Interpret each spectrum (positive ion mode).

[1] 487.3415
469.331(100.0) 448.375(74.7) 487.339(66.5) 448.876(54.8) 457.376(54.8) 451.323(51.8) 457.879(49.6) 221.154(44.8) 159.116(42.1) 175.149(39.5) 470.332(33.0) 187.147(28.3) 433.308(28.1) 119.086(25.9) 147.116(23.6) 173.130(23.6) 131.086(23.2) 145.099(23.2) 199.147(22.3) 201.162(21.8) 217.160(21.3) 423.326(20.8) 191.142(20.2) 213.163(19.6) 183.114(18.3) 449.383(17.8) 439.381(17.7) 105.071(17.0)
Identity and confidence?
The ion is C30H47O5+. Retention 277 s.

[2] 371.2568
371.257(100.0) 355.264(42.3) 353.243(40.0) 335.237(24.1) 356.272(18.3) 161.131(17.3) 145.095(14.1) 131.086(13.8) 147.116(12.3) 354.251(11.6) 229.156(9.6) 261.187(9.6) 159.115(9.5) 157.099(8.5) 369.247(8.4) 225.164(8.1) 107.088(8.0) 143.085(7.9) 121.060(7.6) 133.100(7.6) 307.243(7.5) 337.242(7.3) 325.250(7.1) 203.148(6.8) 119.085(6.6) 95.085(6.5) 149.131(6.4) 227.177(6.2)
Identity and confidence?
The ion is C24H35O3+. Possibly formed in the source. Retention 293 s.

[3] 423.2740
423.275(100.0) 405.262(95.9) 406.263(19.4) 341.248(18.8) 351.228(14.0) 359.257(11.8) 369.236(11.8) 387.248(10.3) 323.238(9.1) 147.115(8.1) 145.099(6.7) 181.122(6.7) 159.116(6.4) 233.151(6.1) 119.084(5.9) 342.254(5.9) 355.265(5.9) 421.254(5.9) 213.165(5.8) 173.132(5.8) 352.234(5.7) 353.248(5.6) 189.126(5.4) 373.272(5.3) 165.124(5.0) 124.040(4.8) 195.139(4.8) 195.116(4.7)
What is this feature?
C24H39O6+; most likely C24H38O6 as [M+H]+. No structure assigned. Retention 309 s.
Assigned peaks: 147.115: C11H15+; 159.116: C12H15+; 173.132: C13H17+; 181.122: C11H17O2+; 189.126: C13H17O+; 195.116: C15H15+; 233.151: C15H21O2+ (loss of C9H18O4); 351.228: C24H31O2+ (loss of H8O4); 359.257: C23H35O3+ (loss of CH2O2 + H2O); 387.248: C24H35O4+ (loss of 2 H2O); 405.262: C24H37O5+ (loss of H2O); 423.275: precursor

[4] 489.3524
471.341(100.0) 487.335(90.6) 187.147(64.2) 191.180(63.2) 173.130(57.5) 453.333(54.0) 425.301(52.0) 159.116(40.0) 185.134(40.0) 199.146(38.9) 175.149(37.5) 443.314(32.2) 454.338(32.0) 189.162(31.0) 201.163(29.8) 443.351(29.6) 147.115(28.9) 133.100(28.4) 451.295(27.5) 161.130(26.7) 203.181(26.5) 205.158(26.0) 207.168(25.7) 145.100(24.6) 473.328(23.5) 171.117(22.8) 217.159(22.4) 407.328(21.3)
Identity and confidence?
Ion formula probably C30H49O5+. This scan alone may not settle the call. Retention 313 s.
Structure candidates for C30H48O5 [M+H]+, most likely first: 0.10 euscaphic acid, CC1CCC2(C(=O)O)CCC3(C)C(=CCC4C5(C)CC(O)C(O)C(C)(C)C5CCC43C)C2C1(C)O; 0.04 bayogenin, CC1(C)CCC2(C(=O)O)CCC3(C)C(=CCC4C5(C)CC(O)C(O)C(C)(CO)C5CCC43C)C2C1; 0.03 uncaric acid, CC1CCC2(C(=O)O)CCC3(C)C(=CCC4C5(C)CCC(O)C(C)(C)C5C(O)CC43C)C2C1(C)O; 0.83 none of these
Assigned peaks: 133.100: C10H13+; 145.100: C11H13+; 147.115: C11H15+; 159.116: C12H15+; 171.117: C13H15+; 173.130: C13H17+; 187.147: C14H19+; 189.162: C14H21+; 199.146: C15H19+; 201.163: C15H21+; 205.158: C14H21O+; 407.328: C29H43O+ (loss of CH6O4); 425.301: C28H41O3+ (loss of C2H8O2); 443.314: C28H43O4+ (loss of C2H6O); 443.351: C29H47O3+ (loss of CH2O2); 453.333: C30H45O3+ (loss of 2 H2O); 471.341: C30H47O4+ (loss of H2O)

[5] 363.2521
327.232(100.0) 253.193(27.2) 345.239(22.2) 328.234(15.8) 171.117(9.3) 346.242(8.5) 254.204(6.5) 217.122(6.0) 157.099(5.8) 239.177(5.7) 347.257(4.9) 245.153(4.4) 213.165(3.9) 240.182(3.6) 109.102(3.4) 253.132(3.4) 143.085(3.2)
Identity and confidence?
The ion is C22H35O4+. This scan alone may not settle the call. Retention 280 s.

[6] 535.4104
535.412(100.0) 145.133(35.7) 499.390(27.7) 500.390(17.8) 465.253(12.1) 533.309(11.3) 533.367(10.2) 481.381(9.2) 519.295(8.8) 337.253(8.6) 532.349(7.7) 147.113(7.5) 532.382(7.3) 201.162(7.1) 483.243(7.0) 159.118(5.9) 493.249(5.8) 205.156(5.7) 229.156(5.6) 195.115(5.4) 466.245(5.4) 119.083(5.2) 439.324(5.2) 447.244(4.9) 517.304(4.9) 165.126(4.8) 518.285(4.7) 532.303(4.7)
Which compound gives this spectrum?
Neutral losses: 2 H2O to 499.390. Small ions: 145.133 C7H17N2O+. No confident formula. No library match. Retention 264 s.

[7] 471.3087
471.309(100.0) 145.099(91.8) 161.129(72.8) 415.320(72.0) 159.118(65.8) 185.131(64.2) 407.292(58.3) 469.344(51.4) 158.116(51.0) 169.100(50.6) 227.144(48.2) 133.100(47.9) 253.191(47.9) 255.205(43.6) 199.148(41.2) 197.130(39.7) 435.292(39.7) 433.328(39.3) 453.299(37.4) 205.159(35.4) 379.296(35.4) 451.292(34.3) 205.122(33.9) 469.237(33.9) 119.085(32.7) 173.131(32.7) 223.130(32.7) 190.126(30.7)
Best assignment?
The ion is C29H43O5+. Retention 255 s.

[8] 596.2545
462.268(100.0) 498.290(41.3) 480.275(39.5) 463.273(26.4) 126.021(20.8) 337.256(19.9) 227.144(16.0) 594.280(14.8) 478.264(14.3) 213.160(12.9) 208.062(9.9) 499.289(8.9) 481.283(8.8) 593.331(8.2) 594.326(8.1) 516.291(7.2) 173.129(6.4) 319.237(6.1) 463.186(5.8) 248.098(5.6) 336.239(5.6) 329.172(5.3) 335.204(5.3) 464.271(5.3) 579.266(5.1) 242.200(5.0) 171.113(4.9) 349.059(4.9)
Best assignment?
[M+H]+ of C26H45NO10S2; a weak lead is 3-Sulfocholyltaurine, CC(CCC(=O)NCCS(=O)(=O)O)C1CCC2C3C(O)CC4CC(OS(=O)(=O)O)CCC4(C)C3CC(O)C12C or something close to it. Retention 275 s.
Structure candidates for C26H45NO10S2 [M+H]+, most likely first: 0.32 3-Sulfocholyltaurine, CC(CCC(=O)NCCS(=O)(=O)O)C1CCC2C3C(O)CC4CC(OS(=O)(=O)O)CCC4(C)C3CC(O)C12C; 0.07 CC(CCC(=O)NCCS(=O)(=O)O)C1CCC2C3C(OS(=O)(=O)O)CC4CC(O)CCC4(C)C3CC(O)C12C; 0.03 CC(CCC(=O)NCCS(=O)(=O)O)C1CCC2C3C(OS(=O)(=O)O)C(O)C4CC(O)CCC4(C)C3CCC12C; 0.58 none of these
Assigned peaks: 126.021: C2H8NO3S+; 208.062: C7H14NO4S+; 227.144: C13H23OS+; 336.239: C17H38NOS2+; 480.275: C22H42NO10+ (loss of C4H4S2); 481.283: C23H45O8S+ (loss of C3HNO2S); 499.289: C26H43O9+ (loss of H3NOS2)

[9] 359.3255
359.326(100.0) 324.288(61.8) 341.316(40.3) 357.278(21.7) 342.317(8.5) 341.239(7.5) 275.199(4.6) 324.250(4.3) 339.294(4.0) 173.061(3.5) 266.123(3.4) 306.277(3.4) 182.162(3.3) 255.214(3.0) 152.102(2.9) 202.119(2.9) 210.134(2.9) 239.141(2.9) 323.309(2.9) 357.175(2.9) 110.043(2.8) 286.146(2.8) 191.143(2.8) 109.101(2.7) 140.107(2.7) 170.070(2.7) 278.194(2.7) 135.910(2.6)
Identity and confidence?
Ion formula probably C20H43N2O3+. Retention 295 s.
Assigned peaks: 109.101: C8H13+; 191.143: C13H19O+ (loss of C7H24N2O2); 306.277: C20H36NO+ (loss of 2 H2O + NH3); 324.288: C20H38NO2+ (loss of H2O + NH3); 341.316: C20H41N2O2+ (loss of H2O); 359.326: precursor

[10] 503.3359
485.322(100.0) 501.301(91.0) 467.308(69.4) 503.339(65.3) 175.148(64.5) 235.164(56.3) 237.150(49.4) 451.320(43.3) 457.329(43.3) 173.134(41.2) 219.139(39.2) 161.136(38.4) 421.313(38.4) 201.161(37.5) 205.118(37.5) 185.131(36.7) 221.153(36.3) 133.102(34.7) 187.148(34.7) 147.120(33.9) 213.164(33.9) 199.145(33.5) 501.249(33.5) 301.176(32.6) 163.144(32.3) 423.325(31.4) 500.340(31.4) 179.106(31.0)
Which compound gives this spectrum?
Neutral losses: H2O to 485.322, CH2O2 to 457.329. No confident formula. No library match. Retention 273 s.

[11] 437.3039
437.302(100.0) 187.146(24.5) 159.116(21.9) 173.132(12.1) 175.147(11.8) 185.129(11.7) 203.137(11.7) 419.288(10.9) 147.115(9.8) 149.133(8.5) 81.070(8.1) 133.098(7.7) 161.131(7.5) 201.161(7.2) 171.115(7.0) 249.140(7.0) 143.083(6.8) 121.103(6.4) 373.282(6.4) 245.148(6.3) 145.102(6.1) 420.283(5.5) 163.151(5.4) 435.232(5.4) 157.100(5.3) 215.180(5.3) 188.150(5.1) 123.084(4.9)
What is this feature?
Ion formula probably C29H41O3+. This scan alone may not settle the call. Retention 314 s.

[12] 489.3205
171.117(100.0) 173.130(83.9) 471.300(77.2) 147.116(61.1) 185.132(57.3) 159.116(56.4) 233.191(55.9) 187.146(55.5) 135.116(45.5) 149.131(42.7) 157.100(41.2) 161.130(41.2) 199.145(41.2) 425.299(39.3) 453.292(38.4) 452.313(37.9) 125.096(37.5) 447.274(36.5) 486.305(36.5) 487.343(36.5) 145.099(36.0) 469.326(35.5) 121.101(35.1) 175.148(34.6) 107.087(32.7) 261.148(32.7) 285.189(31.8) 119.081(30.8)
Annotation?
Ion formula probably C29H45O6+. Retention 276 s.

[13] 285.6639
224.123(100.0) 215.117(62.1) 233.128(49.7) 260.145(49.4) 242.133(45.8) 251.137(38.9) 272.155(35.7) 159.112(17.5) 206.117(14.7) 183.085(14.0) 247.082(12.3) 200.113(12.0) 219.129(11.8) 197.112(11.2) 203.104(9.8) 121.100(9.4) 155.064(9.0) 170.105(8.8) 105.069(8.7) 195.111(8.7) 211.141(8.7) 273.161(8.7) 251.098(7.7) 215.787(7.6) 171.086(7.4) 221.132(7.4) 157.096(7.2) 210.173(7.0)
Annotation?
No confident formula. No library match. Retention 282 s.

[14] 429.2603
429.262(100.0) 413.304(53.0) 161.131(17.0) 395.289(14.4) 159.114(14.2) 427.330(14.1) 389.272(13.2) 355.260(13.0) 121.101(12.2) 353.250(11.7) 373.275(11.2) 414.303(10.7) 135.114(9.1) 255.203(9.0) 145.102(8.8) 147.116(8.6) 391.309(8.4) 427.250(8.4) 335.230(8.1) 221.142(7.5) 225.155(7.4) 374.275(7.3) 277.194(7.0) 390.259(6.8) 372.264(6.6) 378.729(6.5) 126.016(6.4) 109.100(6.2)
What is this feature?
The ion is C24H38NaO5+. Another ion of the same compound would help confirm this. Retention 294 s.

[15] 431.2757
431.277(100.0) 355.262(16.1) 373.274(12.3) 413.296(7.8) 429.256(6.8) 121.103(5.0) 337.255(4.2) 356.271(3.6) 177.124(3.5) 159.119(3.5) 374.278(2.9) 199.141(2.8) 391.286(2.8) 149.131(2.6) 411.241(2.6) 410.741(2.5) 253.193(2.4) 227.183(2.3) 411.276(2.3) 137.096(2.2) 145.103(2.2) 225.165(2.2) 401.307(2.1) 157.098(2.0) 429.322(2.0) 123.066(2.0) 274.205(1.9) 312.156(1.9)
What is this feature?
The ion is C24H40NaO5+. Retention 296 s.

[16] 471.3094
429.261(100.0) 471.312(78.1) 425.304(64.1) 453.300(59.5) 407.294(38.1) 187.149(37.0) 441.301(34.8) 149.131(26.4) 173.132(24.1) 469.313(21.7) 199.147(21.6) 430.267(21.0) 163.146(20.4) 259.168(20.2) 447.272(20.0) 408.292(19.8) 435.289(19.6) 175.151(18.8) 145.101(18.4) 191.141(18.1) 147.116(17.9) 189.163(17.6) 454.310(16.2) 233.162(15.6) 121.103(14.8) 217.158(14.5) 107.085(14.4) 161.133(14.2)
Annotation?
Neutral losses: H2O to 453.300, C3H6 to 429.261, CH2O2 to 425.304, CH2O2 + H2O to 407.294. Small ions: 173.132 C13H17+, 147.116 C11H15+, 145.101 C11H13+, 107.085 C8H11+. No confident formula. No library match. Retention 293 s.

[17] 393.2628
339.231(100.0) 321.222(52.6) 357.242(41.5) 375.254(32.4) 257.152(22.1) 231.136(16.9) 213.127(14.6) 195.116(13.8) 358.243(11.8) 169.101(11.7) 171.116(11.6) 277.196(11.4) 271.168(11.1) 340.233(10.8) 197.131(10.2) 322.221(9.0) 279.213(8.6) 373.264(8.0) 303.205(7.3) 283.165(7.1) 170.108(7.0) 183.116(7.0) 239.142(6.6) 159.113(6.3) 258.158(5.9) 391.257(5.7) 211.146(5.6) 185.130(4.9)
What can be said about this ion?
[M+H]+ of C23H36O5; a weak lead is CC(CC(=O)O)C1CCC2C3C(=O)CC4CC(O)CCC4(C)C3CC(O)C12C or something close to it. Retention 259 s.
Structure candidates for C23H36O5 [M+H]+, most likely first: 0.40 CC(CC(=O)O)C1CCC2C3C(=O)CC4CC(O)CCC4(C)C3CC(O)C12C; 0.06 20,22-dihydrodigoxigenin, CC12CCC(O)CC1CCC1C2CC(O)C2(C)C(C3COC(=O)C3)CCC12O; 0.54 none of these
Assigned peaks: 169.101: C13H13+; 171.116: C13H15+; 183.116: C14H15+; 195.116: C15H15+ (loss of C8H22O5); 197.131: C15H17+ (loss of C8H20O5); 211.146: C16H19+ (loss of C7H18O5); 213.127: C15H17O+ (loss of C8H20O4); 231.136: C15H19O2+ (loss of C8H18O3); 279.213: C14H31O5+ (loss of C9H6); 339.231: C23H31O2+ (loss of 3 H2O); 357.242: C23H33O3+ (loss of 2 H2O)

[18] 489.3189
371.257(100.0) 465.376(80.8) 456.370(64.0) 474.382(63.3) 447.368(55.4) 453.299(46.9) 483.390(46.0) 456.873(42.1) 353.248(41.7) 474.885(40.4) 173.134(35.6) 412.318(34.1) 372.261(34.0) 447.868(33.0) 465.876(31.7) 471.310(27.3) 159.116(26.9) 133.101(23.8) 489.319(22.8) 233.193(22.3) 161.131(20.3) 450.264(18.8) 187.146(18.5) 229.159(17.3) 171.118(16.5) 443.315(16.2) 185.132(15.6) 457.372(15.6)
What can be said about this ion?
The ion is C29H45O6+. Some main peaks are unassigned, so the spectrum may be mixed. Retention 256 s.

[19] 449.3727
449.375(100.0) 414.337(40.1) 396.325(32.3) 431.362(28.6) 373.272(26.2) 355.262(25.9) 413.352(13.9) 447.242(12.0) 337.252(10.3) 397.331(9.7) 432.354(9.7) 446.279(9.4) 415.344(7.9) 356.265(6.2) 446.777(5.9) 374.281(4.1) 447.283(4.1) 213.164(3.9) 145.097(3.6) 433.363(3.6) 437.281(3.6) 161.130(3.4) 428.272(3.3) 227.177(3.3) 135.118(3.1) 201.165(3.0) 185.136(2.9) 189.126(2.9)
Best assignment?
Neutral losses: H2O to 431.362, 2 H2O to 413.352. Formula candidates: C27H49N2O3+ (score 0.86, explains 46%). The first would be C27H48N2O3 as [M+H]+. Assuming C27H49N2O3+: main product ions: 431.362 C27H47N2O2+, 414.337 C27H44NO2+, 413.352 C27H45N2O+, 396.325 C27H42NO+, 227.177 C17H23+, 189.126 C13H17O+, 145.097 C6H13N2O2+. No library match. Retention 285 s.

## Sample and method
Source: Mus musculus
Mass spectrometer: Bruker impact HD (Q-TOF)
Preparation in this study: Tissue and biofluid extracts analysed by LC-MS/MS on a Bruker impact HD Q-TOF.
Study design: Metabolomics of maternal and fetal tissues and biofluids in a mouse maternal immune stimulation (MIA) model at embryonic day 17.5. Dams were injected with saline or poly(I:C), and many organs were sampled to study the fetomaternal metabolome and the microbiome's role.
Run details: treatment: poly(I:C) (maternal immune stimulation); material: feces; time: embryonic day 17.5
Project: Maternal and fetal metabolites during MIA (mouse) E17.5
